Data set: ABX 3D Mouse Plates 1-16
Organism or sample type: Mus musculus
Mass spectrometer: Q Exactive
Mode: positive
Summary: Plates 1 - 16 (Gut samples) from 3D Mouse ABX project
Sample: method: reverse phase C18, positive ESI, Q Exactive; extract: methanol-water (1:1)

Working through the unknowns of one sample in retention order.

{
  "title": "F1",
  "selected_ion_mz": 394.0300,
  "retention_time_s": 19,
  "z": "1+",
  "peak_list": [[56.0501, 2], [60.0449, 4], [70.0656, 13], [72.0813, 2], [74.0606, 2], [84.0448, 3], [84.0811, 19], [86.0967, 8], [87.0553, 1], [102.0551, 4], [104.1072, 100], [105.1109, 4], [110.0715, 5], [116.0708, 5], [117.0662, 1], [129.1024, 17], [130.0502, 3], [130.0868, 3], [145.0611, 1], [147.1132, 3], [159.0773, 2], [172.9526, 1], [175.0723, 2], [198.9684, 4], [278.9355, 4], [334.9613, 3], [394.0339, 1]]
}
Low-mass fragments fit 129.1024 C6H13N2O+, 116.0708 C5H10NO2+, 104.1072 C5H14NO+, 86.0967 C5H12N+, 84.0811 C5H10N+, 70.0656 C4H8N+. Often a marker: 104.1072 (choline), 84.0811 (lysine or pipecolate immonium); isomers are possible.

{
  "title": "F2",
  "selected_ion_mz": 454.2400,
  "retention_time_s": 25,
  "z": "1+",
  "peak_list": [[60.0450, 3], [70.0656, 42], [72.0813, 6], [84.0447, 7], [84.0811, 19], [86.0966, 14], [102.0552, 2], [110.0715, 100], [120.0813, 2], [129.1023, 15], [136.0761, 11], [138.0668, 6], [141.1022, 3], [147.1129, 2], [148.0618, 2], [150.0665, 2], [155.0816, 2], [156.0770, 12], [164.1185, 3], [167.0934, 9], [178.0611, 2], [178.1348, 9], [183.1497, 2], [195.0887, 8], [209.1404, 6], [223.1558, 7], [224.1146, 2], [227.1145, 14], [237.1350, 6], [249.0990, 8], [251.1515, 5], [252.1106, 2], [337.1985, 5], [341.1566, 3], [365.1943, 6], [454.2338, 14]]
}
Likely formula C19H31N7O6 ([M+H]+, ion C19H32N7O6+). (p = 0.76).
Chance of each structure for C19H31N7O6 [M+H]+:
  CC(C)CC(N)C(=O)NCC(=O)NCC(=O)NC(Cc1cnc[nH]1)C(=O)NC(C)C(=O)O (in silico): 11%
  CCC(C)C(N)C(=O)NCC(=O)NCC(=O)NC(Cc1cnc[nH]1)C(=O)NC(C)C(=O)O (in silico): 3%
  none of these: 86%
Peaks:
  70.0656 C4H8N+
  72.0813 C4H10N+
  84.0447 C4H6NO+
  84.0811 C5H10N+
  86.0966 C5H12N+
  110.0715 C5H8N3+
  129.1023 C6H13N2O+
  136.0761 C8H10NO+
  138.0668 C6H8N3O+
  156.0770 C6H10N3O2+
  167.0934 C7H11N4O+
  178.1348 C10H16N3+
  195.0887 C8H11N4O2+
  209.1404 C10H17N4O+
  223.1558 C11H19N4O+
  227.1145 C9H15N4O3+
  237.1350 C11H17N4O2+
  249.0990 C11H13N4O3+
  251.1515 C12H19N4O2+
  337.1985 C15H25N6O3+ loss of C4H7NO3
  365.1943 C16H25N6O4+ loss of C3H7NO2

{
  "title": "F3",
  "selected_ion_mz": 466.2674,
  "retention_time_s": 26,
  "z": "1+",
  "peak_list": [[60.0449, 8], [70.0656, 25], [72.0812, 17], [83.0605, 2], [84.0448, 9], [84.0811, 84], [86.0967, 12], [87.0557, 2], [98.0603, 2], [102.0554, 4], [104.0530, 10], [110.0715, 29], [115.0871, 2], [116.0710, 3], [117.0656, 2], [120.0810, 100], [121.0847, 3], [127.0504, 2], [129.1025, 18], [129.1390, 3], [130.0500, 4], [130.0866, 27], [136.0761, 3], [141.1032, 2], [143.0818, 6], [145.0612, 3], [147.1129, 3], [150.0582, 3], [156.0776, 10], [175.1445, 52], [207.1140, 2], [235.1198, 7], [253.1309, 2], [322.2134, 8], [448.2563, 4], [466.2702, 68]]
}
Low-mass fragments fit 143.0818 C6H11N2O2+, 130.0866 C6H12NO2+, 129.1025 C6H13N2O+, 120.0810 C8H10N+, 110.0715 C5H8N3+, 86.0967 C5H12N+, 84.0811 C5H10N+, 84.0448 C4H6NO+, 72.0812 C4H10N+, 70.0656 C4H8N+, 60.0449 C2H6NO+. Often a marker: 120.0810 (phenylalanine immonium), 110.0715 (histidine immonium), 84.0811 (lysine or pipecolate immonium); isomers are possible. Formula candidates: C22H36N5O6+ (score 0.36, explains 96%).

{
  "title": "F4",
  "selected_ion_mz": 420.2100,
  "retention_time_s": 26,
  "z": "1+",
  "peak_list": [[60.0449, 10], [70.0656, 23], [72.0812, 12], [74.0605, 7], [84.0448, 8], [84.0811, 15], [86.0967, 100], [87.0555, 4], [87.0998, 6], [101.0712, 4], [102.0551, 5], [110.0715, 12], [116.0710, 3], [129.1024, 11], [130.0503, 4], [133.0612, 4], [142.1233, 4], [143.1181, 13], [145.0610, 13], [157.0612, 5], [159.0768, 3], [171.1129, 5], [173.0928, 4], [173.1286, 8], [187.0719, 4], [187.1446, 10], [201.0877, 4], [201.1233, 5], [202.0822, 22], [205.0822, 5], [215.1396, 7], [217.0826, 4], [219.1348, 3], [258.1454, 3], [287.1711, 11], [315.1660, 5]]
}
Low-mass fragments fit 173.1286 C8H17N2O2+, 171.1129 C8H15N2O2+, 145.0610 C5H9N2O3+, 143.1181 C7H15N2O+, 129.1024 C6H13N2O+, 110.0715 C5H8N3+, 102.0551 C4H8NO2+, 86.0967 C5H12N+, 84.0811 C5H10N+, 84.0448 C4H6NO+, 74.0605 C3H8NO+, 72.0812 C4H10N+, 70.0656 C4H8N+, 60.0449 C2H6NO+. Often a marker: 86.0967 (leucine or isoleucine immonium), 70.0656 (proline immonium); isomers are possible.

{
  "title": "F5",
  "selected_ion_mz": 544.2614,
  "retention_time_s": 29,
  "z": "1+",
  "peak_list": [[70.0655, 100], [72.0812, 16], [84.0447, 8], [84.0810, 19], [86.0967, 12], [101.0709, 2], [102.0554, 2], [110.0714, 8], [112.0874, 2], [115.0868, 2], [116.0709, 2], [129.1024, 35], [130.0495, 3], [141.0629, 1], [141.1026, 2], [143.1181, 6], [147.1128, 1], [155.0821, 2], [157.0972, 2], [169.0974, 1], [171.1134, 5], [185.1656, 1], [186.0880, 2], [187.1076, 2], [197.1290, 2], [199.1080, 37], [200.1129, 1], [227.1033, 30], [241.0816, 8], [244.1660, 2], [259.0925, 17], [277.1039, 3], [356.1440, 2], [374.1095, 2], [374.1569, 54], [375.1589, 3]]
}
[M+H]+ of C23H37N5O10; a weak lead is CC(NC(=O)C(N)C(C)C)C(=O)N1CCCC1C(=O)NC(CCC(=O)O)C(=O)NC(CCC(=O)O)C(=O)O or something close to it. Likely class: Polypeptides. (p = 0.61).
Chance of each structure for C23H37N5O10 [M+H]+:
  CC(NC(=O)C(N)C(C)C)C(=O)N1CCCC1C(=O)NC(CCC(=O)O)C(=O)NC(CCC(=O)O)C(=O)O: 61%
  CC(N)C(=O)NC(C(=O)N1CCCC1C(=O)NC(CCC(=O)O)C(=O)NC(CCC(=O)O)C(=O)O)C(C)C (in silico): 5%
  none of these: 34%
Peaks:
  70.0655 C4H8N+
  72.0812 C4H10N+
  84.0447 C4H6NO+
  84.0810 C5H10N+
  86.0967 C5H12N+
  110.0714 C5H8N3+
  129.1024 C6H13N2O+
  143.1181 C7H15N2O+
  171.1134 C8H15N2O2+
  199.1080 C9H15N2O3+
  227.1033 C10H15N2O4+
  241.0816 C10H13N2O5+
  259.0925 C10H15N2O6+
  374.1569 C15H24N3O8+ loss of C8H14N2O2

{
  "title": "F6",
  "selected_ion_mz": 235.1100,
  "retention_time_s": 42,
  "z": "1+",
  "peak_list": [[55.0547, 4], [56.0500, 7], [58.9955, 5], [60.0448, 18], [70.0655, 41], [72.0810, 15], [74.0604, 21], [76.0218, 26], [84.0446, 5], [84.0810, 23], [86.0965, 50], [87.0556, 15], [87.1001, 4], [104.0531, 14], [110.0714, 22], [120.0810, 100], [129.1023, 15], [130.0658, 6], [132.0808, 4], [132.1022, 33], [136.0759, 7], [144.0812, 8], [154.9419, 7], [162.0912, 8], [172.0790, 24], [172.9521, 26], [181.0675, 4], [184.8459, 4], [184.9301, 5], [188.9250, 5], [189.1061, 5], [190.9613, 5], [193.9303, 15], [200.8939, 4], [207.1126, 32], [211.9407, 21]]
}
Likely formula C12H14N2O3 ([M+H]+, ion C12H15N2O3+). (p = 0.78).
Peaks:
  56.0500 C3H6N+ loss of C9H9NO3
  60.0448 C2H6NO+ loss of C10H9NO2
  70.0655 C4H8N+ loss of C8H7NO3
  72.0810 C4H10N+ loss of C8H5NO3
  74.0604 C3H8NO+ loss of C9H7NO2
  84.0446 C4H6NO+ loss of C8H9NO2
  84.0810 C5H10N+ loss of C7H5NO3
  87.0556 C3H7N2O+ loss of C9H8O2
  120.0810 C8H10N+ loss of C4H5NO3
  130.0658 C9H8N+ loss of C3H7NO3
  132.0808 C9H10N+ loss of C3H5NO3
  136.0759 C8H10NO+ loss of C4H5NO2
  144.0812 C10H10N+ loss of C2H5NO3
  162.0912 C10H12NO+ loss of C2H3NO2
  207.1126 C11H15N2O2+ loss of CO

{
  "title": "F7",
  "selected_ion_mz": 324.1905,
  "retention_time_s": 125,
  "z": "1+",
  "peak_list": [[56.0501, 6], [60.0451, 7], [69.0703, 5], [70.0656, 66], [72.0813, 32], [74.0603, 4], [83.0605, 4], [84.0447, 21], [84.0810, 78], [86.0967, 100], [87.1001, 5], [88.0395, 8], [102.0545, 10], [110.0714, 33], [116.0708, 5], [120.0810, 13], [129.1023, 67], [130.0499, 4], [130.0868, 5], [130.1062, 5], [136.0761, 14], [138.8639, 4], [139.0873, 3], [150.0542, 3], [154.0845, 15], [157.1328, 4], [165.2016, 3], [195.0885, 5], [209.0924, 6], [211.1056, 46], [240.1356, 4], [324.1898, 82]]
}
Likely formula C14H27N3O4 ([M+Na]+, ion C14H27N3NaO4+). (p = 0.79).
Peaks:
  56.0501 C3H6N+
  60.0451 C2H6NO+
  69.0703 C5H9+
  70.0656 C4H8N+
  72.0813 C4H10N+
  83.0605 C4H7N2+
  84.0447 C4H6NO+
  84.0810 C5H10N+
  86.0967 C5H12N+
  88.0395 C3H6NO2+
  102.0545 C4H8NO2+
  110.0714 C5H8N3+
  116.0708 C5H10NO2+
  120.0810 C8H10N+
  129.1023 C6H13N2O+ loss of C8H14NNaO3
  130.0499 C5H8NO3+ loss of C9H19N2NaO
  130.0868 C6H12NO2+ loss of C8H15N2NaO2
  136.0761 C8H10NO+ loss of C6H17N2NaO3
  154.0845 C6H13NNaO2+ loss of C8H14N2O2
  211.1056 C8H16N2NaO3+ loss of C6H11NO
  324.1898 precursor

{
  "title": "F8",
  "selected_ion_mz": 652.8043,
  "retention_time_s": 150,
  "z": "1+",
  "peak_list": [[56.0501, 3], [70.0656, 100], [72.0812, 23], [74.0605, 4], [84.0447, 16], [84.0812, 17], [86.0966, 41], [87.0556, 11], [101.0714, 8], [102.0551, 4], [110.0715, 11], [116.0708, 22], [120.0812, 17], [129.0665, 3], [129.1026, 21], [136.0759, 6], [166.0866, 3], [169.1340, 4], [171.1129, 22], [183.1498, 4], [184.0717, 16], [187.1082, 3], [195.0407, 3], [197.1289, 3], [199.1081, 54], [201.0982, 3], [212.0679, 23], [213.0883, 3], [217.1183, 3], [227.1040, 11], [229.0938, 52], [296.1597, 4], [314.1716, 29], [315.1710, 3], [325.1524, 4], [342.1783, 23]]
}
Low-mass fragments fit 171.1129 C8H15N2O2+, 136.0759 C8H10NO+, 129.1026 C6H13N2O+, 120.0812 C8H10N+, 116.0708 C5H10NO2+, 110.0715 C5H8N3+, 101.0714 C4H9N2O+, 87.0556 C3H7N2O+, 86.0966 C5H12N+, 84.0812 C5H10N+, 84.0447 C4H6NO+, 72.0812 C4H10N+, 70.0656 C4H8N+. Often a marker: 120.0812 (phenylalanine immonium), 84.0812 (lysine or pipecolate immonium), 84.0447 (glutamate or glutamine fragment); isomers are possible.

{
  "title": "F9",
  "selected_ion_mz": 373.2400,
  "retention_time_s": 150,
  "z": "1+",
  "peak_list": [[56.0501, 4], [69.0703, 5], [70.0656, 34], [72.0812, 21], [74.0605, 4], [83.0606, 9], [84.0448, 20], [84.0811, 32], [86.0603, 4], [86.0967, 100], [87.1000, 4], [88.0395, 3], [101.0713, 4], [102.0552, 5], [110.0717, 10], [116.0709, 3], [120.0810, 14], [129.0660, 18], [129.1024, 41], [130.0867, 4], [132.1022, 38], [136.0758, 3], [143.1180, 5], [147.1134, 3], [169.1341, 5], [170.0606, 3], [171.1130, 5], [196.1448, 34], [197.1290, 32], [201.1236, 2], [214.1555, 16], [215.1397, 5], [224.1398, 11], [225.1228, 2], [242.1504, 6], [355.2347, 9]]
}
Low-mass fragments fit 171.1130 C8H15N2O2+, 169.1341 C9H17N2O+, 132.1022 C6H14NO2+, 129.1024 C6H13N2O+, 129.0660 C5H9N2O2+, 120.0810 C8H10N+, 110.0717 C5H8N3+, 86.0967 C5H12N+, 84.0811 C5H10N+, 84.0448 C4H6NO+, 83.0606 C4H7N2+, 72.0812 C4H10N+, 70.0656 C4H8N+, 69.0703 C5H9+. Often a marker: 86.0967 (leucine or isoleucine immonium), 84.0811 (lysine or pipecolate immonium), 84.0448 (glutamate or glutamine fragment); isomers are possible.

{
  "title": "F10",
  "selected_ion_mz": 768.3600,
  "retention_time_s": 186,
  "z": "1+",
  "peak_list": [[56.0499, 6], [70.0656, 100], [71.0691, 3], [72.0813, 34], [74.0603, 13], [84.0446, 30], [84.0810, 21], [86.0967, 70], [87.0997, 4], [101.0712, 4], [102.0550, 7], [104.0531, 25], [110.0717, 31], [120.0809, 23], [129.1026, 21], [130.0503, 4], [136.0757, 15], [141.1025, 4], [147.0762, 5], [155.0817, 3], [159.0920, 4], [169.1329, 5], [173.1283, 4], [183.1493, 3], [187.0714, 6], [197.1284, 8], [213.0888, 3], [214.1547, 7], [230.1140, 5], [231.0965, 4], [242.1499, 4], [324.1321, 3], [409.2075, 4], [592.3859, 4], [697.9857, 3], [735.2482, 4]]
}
Likely formula C34H53N7O11S ([M+H]+, ion C34H54N7O11S+). A better scan would help confirm this. (p = 0.89).
Peaks:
  56.0499 C3H6N+
  70.0656 C4H8N+
  72.0813 C4H10N+
  74.0603 C3H8NO+
  84.0446 C4H6NO+
  84.0810 C5H10N+
  86.0967 C5H12N+
  102.0550 C4H8NO2+
  104.0531 C4H10NS+
  110.0717 C5H8N3+
  120.0809 C8H10N+
  129.1026 C6H13N2O+
  130.0503 C5H8NO3+
  136.0757 C8H10NO+
  147.0762 C5H11N2O3+
  187.0714 C7H11N2O4+
  197.1284 C10H17N2O2+
  214.1547 C10H20N3O2+
  230.1140 C9H16N3O4+

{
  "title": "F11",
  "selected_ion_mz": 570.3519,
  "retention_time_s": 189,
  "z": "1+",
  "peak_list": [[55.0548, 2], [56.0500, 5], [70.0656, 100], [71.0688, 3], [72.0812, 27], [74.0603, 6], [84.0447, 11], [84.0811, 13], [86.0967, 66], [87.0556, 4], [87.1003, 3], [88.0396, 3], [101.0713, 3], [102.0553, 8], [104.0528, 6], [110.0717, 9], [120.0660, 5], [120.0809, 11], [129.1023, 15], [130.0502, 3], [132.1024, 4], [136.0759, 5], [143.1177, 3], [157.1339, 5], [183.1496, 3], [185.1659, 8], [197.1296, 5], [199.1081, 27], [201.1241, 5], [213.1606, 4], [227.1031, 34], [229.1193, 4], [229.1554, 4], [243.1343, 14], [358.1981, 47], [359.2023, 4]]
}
Likely formula C27H47N5O8 ([M+H]+, ion C27H48N5O8+). Likely class: Polypeptides. A better scan would help confirm this. (p = 0.88).
Peaks:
  56.0500 C3H6N+
  70.0656 C4H8N+
  72.0812 C4H10N+
  74.0603 C3H8NO+
  84.0447 C4H6NO+
  84.0811 C5H10N+
  86.0967 C5H12N+
  87.0556 C3H7N2O+
  102.0553 C4H8NO2+
  110.0717 C5H8N3+
  120.0660 C4H10NO3+
  120.0809 C8H10N+
  129.1023 C6H13N2O+
  132.1024 C6H14NO2+
  136.0759 C8H10NO+
  157.1339 C8H17N2O+
  185.1659 C10H21N2O+
  197.1296 C10H17N2O2+
  199.1081 C9H15N2O3+
  201.1241 C9H17N2O3+
  227.1031 C10H15N2O4+
  229.1554 C11H21N2O3+
  243.1343 C11H19N2O4+
  358.1981 C16H28N3O6+

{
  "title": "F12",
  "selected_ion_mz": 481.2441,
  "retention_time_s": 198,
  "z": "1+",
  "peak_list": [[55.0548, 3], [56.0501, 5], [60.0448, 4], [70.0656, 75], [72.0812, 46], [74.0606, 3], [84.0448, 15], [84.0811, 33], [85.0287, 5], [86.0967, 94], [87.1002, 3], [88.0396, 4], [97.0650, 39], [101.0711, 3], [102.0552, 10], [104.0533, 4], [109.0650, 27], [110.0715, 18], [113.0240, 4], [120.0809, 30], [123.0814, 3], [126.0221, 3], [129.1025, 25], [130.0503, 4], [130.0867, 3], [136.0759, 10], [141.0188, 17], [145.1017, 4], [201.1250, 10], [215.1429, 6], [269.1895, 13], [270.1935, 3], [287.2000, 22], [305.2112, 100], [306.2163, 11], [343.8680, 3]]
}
Precursor loses C6H8O6 to 305.2112. Low-mass fragments fit 141.0188 C6H5O4+, 136.0759 C8H10NO+, 129.1025 C6H13N2O+, 120.0809 C8H10N+, 110.0715 C5H8N3+, 109.0650 C7H9O+, 102.0552 C4H8NO2+, 97.0650 C6H9O+, 86.0967 C5H12N+, 85.0287 C4H5O2+, 84.0811 C5H10N+, 84.0448 C4H6NO+, 72.0812 C4H10N+, 70.0656 C4H8N+, 56.0501 C3H6N+. Often a marker: 120.0809 (phenylalanine immonium), 110.0715 (histidine immonium), 86.0967 (leucine or isoleucine immonium); isomers are possible.

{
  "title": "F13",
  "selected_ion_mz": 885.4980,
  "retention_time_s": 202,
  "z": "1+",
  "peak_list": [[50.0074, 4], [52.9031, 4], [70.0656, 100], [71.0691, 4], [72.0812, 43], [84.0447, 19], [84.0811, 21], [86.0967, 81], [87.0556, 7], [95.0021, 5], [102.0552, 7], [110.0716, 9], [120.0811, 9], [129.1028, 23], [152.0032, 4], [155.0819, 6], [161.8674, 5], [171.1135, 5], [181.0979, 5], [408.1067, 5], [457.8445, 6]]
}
Low-mass fragments fit 155.0819 C7H11N2O2+, 129.1028 C6H13N2O+, 120.0811 C8H10N+, 110.0716 C5H8N3+, 102.0552 C4H8NO2+, 87.0556 C3H7N2O+, 86.0967 C5H12N+, 84.0811 C5H10N+, 84.0447 C4H6NO+, 72.0812 C4H10N+, 70.0656 C4H8N+. Often a marker: 86.0967 (leucine or isoleucine immonium), 84.0811 (lysine or pipecolate immonium), 84.0447 (glutamate or glutamine fragment); isomers are possible.

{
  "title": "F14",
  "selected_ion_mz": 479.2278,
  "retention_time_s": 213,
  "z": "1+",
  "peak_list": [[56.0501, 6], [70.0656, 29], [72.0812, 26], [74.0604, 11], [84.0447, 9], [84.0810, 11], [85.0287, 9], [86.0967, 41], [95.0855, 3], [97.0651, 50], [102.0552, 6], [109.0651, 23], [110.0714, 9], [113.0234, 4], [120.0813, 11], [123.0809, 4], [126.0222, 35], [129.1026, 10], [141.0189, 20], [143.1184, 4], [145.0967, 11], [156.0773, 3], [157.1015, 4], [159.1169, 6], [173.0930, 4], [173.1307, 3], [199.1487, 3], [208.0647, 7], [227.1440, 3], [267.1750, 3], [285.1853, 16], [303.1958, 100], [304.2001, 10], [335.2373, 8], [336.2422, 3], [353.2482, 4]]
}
Precursor loses C6H8O6 to 303.1958. Low-mass fragments fit 159.1169 C12H15+, 141.0189 C6H5O4+, 129.1026 C6H13N2O+, 120.0813 C8H10N+, 109.0651 C7H9O+, 102.0552 C4H8NO2+, 97.0651 C6H9O+, 86.0967 C5H12N+, 85.0287 C4H5O2+, 84.0810 C5H10N+, 84.0447 C4H6NO+, 74.0604 C3H8NO+, 72.0812 C4H10N+, 70.0656 C4H8N+, 56.0501 C3H6N+. Often a marker: 86.0967 (leucine or isoleucine immonium), 70.0656 (proline immonium); isomers are possible.

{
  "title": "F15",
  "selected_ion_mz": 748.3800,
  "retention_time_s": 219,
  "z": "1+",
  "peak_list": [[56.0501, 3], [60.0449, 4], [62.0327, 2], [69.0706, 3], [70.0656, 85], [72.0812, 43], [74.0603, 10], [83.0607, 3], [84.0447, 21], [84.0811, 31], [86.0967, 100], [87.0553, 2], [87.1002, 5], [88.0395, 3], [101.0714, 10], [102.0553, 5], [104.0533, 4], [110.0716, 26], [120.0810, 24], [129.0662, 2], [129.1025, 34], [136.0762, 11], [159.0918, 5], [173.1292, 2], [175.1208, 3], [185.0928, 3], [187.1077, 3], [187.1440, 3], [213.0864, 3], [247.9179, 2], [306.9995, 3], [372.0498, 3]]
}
Low-mass fragments fit 159.0918 C10H11N2+, 136.0762 C8H10NO+, 129.1025 C6H13N2O+, 120.0810 C8H10N+, 110.0716 C5H8N3+, 101.0714 C4H9N2O+, 86.0967 C5H12N+, 84.0811 C5H10N+, 84.0447 C4H6NO+, 74.0603 C3H8NO+, 72.0812 C4H10N+, 70.0656 C4H8N+. Often a marker: 120.0810 (phenylalanine immonium), 110.0716 (histidine immonium), 86.0967 (leucine or isoleucine immonium); isomers are possible.

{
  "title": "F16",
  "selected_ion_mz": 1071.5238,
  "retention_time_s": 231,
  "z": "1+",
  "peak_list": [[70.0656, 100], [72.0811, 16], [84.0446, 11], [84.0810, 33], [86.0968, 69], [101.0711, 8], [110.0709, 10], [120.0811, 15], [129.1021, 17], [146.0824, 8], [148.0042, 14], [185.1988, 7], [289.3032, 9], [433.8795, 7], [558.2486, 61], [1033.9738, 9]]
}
Low-mass fragments fit 129.1021 C6H13N2O+, 120.0811 C8H10N+, 110.0709 C5H8N3+, 101.0711 C4H9N2O+, 86.0968 C5H12N+, 84.0810 C5H10N+, 84.0446 C4H6NO+, 72.0811 C4H10N+, 70.0656 C4H8N+. Often a marker: 120.0811 (phenylalanine immonium), 86.0968 (leucine or isoleucine immonium), 84.0810 (lysine or pipecolate immonium); isomers are possible.
